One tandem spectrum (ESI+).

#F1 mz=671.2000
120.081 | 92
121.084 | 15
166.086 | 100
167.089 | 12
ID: Low-mass fragments fit 166.086 C9H12NO2+, 120.081 C8H10N+. Often a marker: 120.081 (phenylalanine immonium); isomers are possible. It comes off at 0.5 min.

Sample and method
Acquired on: Q Exactive
Preparation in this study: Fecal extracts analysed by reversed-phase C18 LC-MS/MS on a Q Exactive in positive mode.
Run type: medium control
Project: ONR Primary - Rat - fecal
MassIVE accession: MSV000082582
